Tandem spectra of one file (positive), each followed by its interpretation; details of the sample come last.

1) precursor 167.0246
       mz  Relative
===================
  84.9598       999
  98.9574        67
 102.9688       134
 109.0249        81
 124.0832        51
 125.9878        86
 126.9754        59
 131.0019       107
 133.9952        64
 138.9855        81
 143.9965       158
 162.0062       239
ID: Reads as inorganic or metal-containing ion. It comes off at 100 s.

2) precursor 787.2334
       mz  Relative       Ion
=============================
 213.1200        82
 231.0263        74
 231.1386        78 C15H19O2+
 302.0392       132
 317.0352       114 C8H13O13+
 317.0668       999 C16H13O7+
 318.0647       236
 319.0749        78
 363.0829        80
 366.1511        67
 422.0599        67
 437.9688        94
 480.1168        71
 488.7188        71
 544.3693        78
 566.1854        74
 622.0341       123
 638.5095        78
ID: Ion formula probably C34H43O21+. It comes off at 163 s.

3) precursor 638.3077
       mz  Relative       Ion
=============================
 165.0551       209 C9H9O3+
 166.0628        87
 201.1307        97
 220.1255       100
 222.0656       129 C13H8N3O+
 222.1124       999 C12H16NO3+
 223.1194       131 C9H19O6+
 236.1251        87 C8H18N3O5+
 293.1805       411
 341.1132        83 C18H17N2O5+
 456.2474       284
 457.2505       165 C29H33N2O3+
 474.2122        80 C25H32NO8+
 474.2610       413
 475.2617       314
 522.9507        97
 602.0113       156
 638.3047       907 C34H44N3O9+ precursor
ID: C34H44N3O9+; most likely C34H43N3O9 as [M+H]+. No structure assigned. It comes off at 183 s.
Possible structures for C34H43N3O9 [M+H]+ (probability): O=C(CCc1ccc(O)c(O)c1)NCCCCN(CCCNC(=O)CCc1ccc(O)c(O)c1)C(=O)CCc1ccc(O)c(O)c1 30% | O=C(CCc1ccc(O)c(O)c1)NCCCN(CCCCNC(=O)CCc1cc(O)ccc1O)C(=O)CCc1ccc(O)c(O)c1 (in silico) 7% | not listed 63%

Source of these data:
Species: Homo sapiens
Acquired on: impact
Time: day 24
Extract: ethanol-water (9:1)
Clinical group: healthy
Material: feces
Method: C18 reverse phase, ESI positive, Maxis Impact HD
Dataset: Malawi Legume Study
